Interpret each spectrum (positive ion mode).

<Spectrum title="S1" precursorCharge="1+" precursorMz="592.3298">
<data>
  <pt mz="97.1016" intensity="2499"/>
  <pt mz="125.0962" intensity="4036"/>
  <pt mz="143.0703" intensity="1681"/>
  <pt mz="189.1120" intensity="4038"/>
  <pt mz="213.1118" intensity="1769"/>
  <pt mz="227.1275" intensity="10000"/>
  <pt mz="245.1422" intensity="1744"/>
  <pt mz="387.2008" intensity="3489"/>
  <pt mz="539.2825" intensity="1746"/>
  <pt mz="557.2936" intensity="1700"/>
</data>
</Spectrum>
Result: Best ion formula, uncertain: C28H50NO12+. Observed at 279 s.
Fragment ions: 97.1016 C7H13+; 143.0703 C7H11O3+; 189.1120 C9H17O4+; 213.1118 C11H17O4+; 227.1275 C12H19O4+; 245.1422 C15H19NO2+•; 387.2008 C19H31O8+

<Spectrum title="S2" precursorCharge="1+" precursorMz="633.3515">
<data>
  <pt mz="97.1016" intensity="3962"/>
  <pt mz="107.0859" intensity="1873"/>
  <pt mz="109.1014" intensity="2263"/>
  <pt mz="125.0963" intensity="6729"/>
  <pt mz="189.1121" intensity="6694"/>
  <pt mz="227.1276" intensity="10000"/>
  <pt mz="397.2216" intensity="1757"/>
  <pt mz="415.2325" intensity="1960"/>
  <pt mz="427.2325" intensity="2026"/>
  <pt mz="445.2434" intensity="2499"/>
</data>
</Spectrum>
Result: Low-mass fragments fit 109.1014 C8H13+, 107.0859 C8H11+, 97.1016 C7H13+. Observed at 282 s.

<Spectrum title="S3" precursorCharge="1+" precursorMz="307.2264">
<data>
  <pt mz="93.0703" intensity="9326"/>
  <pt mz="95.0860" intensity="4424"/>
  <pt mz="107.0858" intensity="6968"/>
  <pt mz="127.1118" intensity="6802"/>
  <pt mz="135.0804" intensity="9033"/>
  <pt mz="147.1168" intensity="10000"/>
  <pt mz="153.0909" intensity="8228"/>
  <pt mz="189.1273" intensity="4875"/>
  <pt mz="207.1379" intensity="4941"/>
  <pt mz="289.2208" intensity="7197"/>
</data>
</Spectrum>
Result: Likely formula C19H30O3 ([M+H]+, ion C19H31O3+). Estimated probability 0.80. Observed at 280 s.
Fragment ions: 93.0703 C7H9+; 95.0860 C7H11+; 107.0858 C8H11+; 127.1118 C8H15O+; 147.1168 C11H15+; 153.0909 C9H13O2+; 189.1273 C13H17O+; 207.1379 C13H19O2+

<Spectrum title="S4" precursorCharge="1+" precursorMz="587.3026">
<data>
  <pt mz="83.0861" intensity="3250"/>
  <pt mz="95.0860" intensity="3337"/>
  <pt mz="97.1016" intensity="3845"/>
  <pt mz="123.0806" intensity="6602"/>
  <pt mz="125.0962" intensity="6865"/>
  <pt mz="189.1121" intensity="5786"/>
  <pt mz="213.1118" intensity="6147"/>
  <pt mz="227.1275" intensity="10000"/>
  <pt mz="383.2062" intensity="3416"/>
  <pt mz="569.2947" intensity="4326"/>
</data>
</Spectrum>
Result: Tentative formulas, best first: C27H48NaO12+, score 0.25. Low-mass fragments fit 97.1016 C7H13+, 95.0860 C7H11+, 83.0861 C6H11+. Observed at 279 s.

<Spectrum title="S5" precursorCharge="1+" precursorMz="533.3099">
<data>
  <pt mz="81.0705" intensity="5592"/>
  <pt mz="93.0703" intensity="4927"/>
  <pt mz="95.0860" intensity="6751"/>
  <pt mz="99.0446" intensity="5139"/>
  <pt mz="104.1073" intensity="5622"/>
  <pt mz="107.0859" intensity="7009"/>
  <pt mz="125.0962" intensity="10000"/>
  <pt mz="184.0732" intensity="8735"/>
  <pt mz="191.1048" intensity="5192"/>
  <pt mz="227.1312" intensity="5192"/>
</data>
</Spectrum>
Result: Low-mass fragments fit 107.0859 C8H11+, 104.1073 C5H14NO+, 99.0446 C5H7O2+, 95.0860 C7H11+, 93.0703 C7H9+, 81.0705 C6H9+. Possible markers: 104.1073 (choline). Observed at 279 s.

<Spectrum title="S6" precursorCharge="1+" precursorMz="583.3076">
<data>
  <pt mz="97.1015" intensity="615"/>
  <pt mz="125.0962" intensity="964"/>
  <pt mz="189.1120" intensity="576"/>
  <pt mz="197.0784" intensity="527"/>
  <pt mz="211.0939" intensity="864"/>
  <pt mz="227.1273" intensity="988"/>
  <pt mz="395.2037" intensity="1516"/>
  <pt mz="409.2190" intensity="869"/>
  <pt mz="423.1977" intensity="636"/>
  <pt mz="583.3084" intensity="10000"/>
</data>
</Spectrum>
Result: Best ion formula, uncertain: C28H48NaO11+. Estimated probability 0.57. Observed at 280 s.
Fragment ions: 97.1015 C7H13+; 189.1120 C9H17O4+; 197.0784 C8H14NaO4+; 211.0939 C9H16NaO4+; 227.1273 C12H19O4+; 395.2037 C19H32NaO7+; 409.2190 C20H34NaO7+; 423.1977 C20H32NaO8+; 583.3084 precursor

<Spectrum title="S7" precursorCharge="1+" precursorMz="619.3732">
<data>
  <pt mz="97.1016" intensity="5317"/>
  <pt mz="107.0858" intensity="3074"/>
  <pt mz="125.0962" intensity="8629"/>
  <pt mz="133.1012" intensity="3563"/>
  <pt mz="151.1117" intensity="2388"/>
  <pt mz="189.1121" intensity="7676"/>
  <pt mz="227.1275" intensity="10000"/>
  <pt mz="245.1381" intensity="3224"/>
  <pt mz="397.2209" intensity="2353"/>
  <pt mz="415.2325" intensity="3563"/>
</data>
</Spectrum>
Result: Low-mass fragments fit 151.1117 C10H15O+, 133.1012 C10H13+, 107.0858 C8H11+, 97.1016 C7H13+. Observed at 280 s.

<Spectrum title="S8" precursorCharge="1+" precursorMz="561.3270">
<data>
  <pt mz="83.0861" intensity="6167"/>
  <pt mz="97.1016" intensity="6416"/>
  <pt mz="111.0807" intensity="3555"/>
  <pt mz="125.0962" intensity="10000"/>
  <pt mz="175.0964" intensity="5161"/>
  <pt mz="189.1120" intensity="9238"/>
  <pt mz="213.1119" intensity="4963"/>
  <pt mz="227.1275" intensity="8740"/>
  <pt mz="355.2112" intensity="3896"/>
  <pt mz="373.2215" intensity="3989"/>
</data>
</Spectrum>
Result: Best ion formula, uncertain: C28H49O11+. Observed at 279 s.
Fragment ions: 83.0861 C6H11+; 97.1016 C7H13+; 111.0807 C7H11O+; 175.0964 C8H15O4+; 189.1120 C9H17O4+; 213.1119 C11H17O4+; 227.1275 C12H19O4+; 355.2112 C19H31O6+; 373.2215 C19H33O7+

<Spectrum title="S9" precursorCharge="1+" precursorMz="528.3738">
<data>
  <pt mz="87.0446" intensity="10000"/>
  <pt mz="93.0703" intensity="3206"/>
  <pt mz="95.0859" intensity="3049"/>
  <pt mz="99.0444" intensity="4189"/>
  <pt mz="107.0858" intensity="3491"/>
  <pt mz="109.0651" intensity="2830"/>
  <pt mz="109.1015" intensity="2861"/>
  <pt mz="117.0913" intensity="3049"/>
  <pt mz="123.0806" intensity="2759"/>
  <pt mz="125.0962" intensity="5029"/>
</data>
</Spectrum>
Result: Likely formula C25H50O10 ([M+NH4]+, ion C25H54NO10+). This scan alone may not settle the call. Estimated probability 0.84. Observed at 278 s.
Fragment ions: 87.0446 C4H7O2+; 93.0703 C7H9+; 95.0859 C7H11+; 99.0444 C5H7O2+; 107.0858 C8H11+; 109.0651 C7H9O+; 109.1015 C8H13+; 117.0913 C6H13O2+

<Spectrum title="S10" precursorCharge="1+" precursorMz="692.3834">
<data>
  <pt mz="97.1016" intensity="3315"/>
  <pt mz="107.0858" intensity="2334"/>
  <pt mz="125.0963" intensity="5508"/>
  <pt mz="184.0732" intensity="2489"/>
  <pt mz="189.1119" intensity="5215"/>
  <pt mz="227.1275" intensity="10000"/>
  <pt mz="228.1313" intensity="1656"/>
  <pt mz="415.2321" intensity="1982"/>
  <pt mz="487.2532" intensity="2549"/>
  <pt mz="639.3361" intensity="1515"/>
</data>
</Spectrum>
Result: Likely formula C33H54O14 ([M+NH4]+, ion C33H58NO14+). This scan alone may not settle the call. Estimated probability 0.75. Observed at 283 s.
Fragment ions: 97.1016 C7H13+; 107.0858 C8H11+; 184.0732 C9H12O4+•; 189.1119 C9H17O4+; 227.1275 C12H19O4+; 415.2321 C21H35O8+; 487.2532 C24H39O10+; 639.3361 C33H51O12+ (2 H2O + NH3 lost)

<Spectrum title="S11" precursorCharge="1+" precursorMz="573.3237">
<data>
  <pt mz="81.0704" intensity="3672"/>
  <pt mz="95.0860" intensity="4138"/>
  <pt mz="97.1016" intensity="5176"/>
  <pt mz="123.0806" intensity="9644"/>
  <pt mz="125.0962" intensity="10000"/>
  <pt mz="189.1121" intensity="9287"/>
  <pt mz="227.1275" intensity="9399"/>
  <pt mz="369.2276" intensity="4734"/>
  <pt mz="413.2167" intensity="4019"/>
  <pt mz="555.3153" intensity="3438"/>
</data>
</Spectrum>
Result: Best ion formula, uncertain: C25H45N6O9+. This spectrum alone may not be enough to confirm it. Estimated probability 0.59. Observed at 281 s.
Fragment ions: 81.0704 C6H9+; 95.0860 C7H11+; 97.1016 C7H13+; 189.1121 C9H17O4+; 227.1275 C12H19O4+; 369.2276 C20H33O6+; 413.2167 C21H33O8+; 555.3153 C25H43N6O8+ (H2O lost)

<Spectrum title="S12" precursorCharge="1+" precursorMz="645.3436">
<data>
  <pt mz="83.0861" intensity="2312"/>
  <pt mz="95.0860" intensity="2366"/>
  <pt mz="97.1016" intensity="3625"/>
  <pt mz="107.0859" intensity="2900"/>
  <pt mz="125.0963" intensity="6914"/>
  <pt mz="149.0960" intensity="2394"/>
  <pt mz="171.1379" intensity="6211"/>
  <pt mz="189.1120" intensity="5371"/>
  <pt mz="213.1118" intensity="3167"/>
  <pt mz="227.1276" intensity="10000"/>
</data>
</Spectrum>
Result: Tentative formulas, best first: C39H49O8+, score 0.09. Low-mass fragments fit 171.1379 C10H19O2+, 149.0960 C10H13O+, 107.0859 C8H11+, 97.1016 C7H13+, 95.0860 C7H11+, 83.0861 C6H11+. Observed at 278 s.

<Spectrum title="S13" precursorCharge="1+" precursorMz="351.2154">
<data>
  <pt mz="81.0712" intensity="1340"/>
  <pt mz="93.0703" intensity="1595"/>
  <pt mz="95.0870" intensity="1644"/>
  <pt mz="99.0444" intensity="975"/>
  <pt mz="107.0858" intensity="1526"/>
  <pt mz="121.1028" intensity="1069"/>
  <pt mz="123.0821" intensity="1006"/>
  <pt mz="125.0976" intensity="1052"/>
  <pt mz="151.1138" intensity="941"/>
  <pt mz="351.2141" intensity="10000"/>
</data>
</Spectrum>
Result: Best ion formula, uncertain: C18H32NaO5+. Observed at 278 s.

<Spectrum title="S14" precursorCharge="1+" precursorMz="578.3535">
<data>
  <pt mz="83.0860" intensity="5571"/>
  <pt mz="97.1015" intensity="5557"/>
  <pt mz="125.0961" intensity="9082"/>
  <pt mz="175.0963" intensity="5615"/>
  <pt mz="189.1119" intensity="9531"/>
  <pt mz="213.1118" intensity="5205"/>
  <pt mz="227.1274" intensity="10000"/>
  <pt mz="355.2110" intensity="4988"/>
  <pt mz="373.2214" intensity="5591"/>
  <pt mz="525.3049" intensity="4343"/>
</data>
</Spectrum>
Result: Best ion formula, uncertain: C28H52NO11+. Observed at 279 s.
Fragment ions: 83.0860 C6H11+; 97.1015 C7H13+; 175.0963 C8H15O4+; 189.1119 C9H17O4+; 213.1118 C11H17O4+; 227.1274 C12H19O4+; 355.2110 C19H31O6+; 373.2214 C19H33O7+; 525.3049 C28H45O9+ (2 H2O + NH3 lost)

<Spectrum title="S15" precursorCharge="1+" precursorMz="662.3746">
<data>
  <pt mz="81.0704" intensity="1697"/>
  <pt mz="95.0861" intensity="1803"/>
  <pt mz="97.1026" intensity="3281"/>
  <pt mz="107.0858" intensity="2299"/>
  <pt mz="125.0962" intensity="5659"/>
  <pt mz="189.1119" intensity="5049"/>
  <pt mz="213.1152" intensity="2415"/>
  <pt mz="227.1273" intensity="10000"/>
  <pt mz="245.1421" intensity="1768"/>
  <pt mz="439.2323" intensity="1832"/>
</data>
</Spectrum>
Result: Best ion formula, uncertain: C32H56NO13+. This scan alone may not settle the call. Estimated probability 0.70. Observed at 278 s.
Fragment ions: 81.0704 C6H9+; 95.0861 C7H11+; 107.0858 C8H11+; 189.1119 C9H17O4+; 213.1152 C14H15NO+•; 227.1273 C12H19O4+; 245.1421 C15H19NO2+•; 439.2323 C23H35O8+

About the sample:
Listed for the study as a whole: Homo sapiens, environmental samples
Acquired on: Orbitrap (Q-Exactive)
Preparation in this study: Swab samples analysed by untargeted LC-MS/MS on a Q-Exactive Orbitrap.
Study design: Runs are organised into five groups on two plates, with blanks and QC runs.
Run details: material: swab
